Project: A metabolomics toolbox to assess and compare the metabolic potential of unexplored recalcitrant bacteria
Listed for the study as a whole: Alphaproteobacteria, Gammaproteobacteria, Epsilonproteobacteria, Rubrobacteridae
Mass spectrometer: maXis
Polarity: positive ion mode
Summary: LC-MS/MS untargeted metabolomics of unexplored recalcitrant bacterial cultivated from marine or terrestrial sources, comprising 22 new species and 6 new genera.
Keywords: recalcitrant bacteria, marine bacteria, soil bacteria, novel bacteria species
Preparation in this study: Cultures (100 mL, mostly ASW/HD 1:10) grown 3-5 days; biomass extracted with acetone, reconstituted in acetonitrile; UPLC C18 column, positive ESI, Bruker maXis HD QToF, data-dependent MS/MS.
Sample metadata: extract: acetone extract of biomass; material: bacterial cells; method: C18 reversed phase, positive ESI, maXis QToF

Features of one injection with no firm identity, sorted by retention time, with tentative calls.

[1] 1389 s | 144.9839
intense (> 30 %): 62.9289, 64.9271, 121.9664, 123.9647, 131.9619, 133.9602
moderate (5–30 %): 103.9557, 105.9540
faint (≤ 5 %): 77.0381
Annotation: Reads as inorganic or metal-containing ion.

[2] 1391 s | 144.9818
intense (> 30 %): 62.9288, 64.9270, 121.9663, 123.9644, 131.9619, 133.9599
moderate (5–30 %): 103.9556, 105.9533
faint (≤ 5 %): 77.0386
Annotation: Reads as inorganic or metal-containing ion.

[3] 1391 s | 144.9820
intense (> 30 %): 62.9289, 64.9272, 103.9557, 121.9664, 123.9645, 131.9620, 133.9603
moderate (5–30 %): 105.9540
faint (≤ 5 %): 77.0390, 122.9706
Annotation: Reads as inorganic or metal-containing ion.

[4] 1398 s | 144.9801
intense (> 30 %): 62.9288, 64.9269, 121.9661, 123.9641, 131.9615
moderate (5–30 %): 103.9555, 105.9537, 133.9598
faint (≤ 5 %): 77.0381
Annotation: Reads as inorganic or metal-containing ion.

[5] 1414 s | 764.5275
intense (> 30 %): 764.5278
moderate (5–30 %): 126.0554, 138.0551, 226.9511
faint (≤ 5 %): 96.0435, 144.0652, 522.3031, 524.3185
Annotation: By mass alone: 144.0652 C6H10NO3+, 138.0551 C7H8NO2+, 126.0554 C6H8NO2+. Formula: undetermined. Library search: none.

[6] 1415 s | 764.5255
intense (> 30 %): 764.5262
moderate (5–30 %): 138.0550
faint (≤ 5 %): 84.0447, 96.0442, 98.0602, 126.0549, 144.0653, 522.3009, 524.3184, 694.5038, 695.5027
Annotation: By mass alone: 144.0653 C6H10NO3+, 84.0447 C4H6NO+. Often a marker: 84.0447 (glutamate or glutamine fragment); isomers are possible. Formula: undetermined. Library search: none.

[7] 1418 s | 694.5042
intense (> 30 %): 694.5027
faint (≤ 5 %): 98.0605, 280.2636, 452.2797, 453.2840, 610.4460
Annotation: By mass alone: 98.0605 C5H8NO+. Candidate ion formulas, none certain: C36H73NO9P+ (score 0.33, explains 100%). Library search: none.

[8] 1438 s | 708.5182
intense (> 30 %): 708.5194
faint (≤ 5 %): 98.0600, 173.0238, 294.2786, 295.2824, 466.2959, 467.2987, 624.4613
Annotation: Candidate ion formulas, none certain: C37H75NO9P+ (score 0.73, explains 91%). Top candidate: [M+H]+ of C37H74NO9P. Under C37H75NO9P+: assigned ions: 624.4613 C32H67NO8P+, 466.2959 C22H45NO7P+, 294.2786 C19H36NO+, 98.0600 C5H8NO+. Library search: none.

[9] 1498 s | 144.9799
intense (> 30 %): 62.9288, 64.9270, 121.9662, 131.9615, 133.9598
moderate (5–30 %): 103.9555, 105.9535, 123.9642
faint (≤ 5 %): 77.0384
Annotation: Reads as inorganic or metal-containing ion.

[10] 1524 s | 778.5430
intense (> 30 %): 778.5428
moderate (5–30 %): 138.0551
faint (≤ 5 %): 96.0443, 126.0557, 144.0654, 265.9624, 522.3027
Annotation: By mass alone: 144.0654 C6H10NO3+, 138.0551 C7H8NO2+, 126.0557 C6H8NO2+. Formula: undetermined. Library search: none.

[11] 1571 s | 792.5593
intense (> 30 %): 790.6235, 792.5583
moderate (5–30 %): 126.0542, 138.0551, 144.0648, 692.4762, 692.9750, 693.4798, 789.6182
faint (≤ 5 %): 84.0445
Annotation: By mass alone: 144.0648 C6H10NO3+, 84.0445 C4H6NO+. Formula: undetermined. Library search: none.

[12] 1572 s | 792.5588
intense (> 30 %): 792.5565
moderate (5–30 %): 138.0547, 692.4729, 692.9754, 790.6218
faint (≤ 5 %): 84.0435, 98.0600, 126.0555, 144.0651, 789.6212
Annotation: By mass alone: 144.0651 C6H10NO3+, 126.0555 C6H8NO2+, 84.0435 C4H6NO+. Often a marker: 84.0435 (glutamate or glutamine fragment); isomers are possible. Formula: undetermined. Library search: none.

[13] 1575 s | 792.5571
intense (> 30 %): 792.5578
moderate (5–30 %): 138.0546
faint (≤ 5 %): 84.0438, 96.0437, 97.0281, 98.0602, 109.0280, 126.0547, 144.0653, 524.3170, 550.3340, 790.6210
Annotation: By mass alone: 144.0653 C6H10NO3+, 98.0602 C5H8NO+, 84.0438 C4H6NO+. Often a marker: 84.0438 (glutamate or glutamine fragment); isomers are possible. Formula: undetermined. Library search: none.

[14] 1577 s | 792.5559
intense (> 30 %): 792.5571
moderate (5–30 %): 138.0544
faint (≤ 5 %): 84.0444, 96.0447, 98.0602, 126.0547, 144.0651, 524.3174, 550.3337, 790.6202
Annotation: By mass alone: 144.0651 C6H10NO3+, 98.0602 C5H8NO+, 96.0447 C5H6NO+, 84.0444 C4H6NO+. Often a marker: 84.0444 (glutamate or glutamine fragment); isomers are possible. Formula: undetermined. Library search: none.

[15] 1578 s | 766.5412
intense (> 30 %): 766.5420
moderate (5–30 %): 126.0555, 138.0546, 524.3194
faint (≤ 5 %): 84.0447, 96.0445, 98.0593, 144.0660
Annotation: By mass alone: 144.0660 C6H10NO3+, 126.0555 C6H8NO2+, 84.0447 C4H6NO+. Often a marker: 84.0447 (glutamate or glutamine fragment); isomers are possible. Formula: undetermined. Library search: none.

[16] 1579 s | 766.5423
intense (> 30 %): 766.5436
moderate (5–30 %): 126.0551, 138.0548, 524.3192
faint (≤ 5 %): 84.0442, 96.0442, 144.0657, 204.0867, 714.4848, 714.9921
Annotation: By mass alone: 144.0657 C6H10NO3+, 84.0442 C4H6NO+. Often a marker: 84.0442 (glutamate or glutamine fragment); isomers are possible. Formula: undetermined. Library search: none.

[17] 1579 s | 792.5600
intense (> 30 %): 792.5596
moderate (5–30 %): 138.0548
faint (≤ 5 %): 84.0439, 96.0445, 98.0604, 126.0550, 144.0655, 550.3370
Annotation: By mass alone: 144.0655 C6H10NO3+, 98.0604 C5H8NO+, 84.0439 C4H6NO+. Often a marker: 84.0439 (glutamate or glutamine fragment); isomers are possible. Formula: undetermined. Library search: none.

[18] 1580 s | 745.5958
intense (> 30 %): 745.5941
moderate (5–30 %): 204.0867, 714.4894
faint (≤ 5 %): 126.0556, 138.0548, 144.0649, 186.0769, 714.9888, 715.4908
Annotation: By mass alone: 144.0649 C6H10NO3+, 126.0556 C6H8NO2+. Formula: undetermined. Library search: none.

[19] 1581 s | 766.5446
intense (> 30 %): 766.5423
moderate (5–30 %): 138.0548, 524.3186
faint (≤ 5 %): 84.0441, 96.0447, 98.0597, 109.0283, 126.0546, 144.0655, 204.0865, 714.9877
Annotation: By mass alone: 144.0655 C6H10NO3+, 96.0447 C5H6NO+, 84.0441 C4H6NO+. Often a marker: 84.0441 (glutamate or glutamine fragment); isomers are possible. Formula: undetermined. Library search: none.

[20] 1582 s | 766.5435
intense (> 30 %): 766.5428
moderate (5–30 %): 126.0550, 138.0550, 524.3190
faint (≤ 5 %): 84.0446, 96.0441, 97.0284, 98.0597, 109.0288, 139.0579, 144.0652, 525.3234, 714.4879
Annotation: By mass alone: 144.0652 C6H10NO3+, 109.0288 C6H5O2+, 84.0446 C4H6NO+. Often a marker: 84.0446 (glutamate or glutamine fragment); isomers are possible. Formula: undetermined. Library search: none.

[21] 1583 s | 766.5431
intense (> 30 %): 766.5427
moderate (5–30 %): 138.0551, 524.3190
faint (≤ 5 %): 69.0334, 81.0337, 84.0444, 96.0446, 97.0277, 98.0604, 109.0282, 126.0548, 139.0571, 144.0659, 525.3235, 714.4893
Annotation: By mass alone: 144.0659 C6H10NO3+, 98.0604 C5H8NO+, 96.0446 C5H6NO+, 84.0444 C4H6NO+, 81.0337 C5H5O+. Often a marker: 84.0444 (glutamate or glutamine fragment); isomers are possible. Formula: undetermined. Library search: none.

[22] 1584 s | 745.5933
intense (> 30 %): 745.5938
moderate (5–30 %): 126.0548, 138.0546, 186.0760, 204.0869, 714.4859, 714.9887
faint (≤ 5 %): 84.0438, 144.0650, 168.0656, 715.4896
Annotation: By mass alone: 144.0650 C6H10NO3+, 84.0438 C4H6NO+. Formula: undetermined. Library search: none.
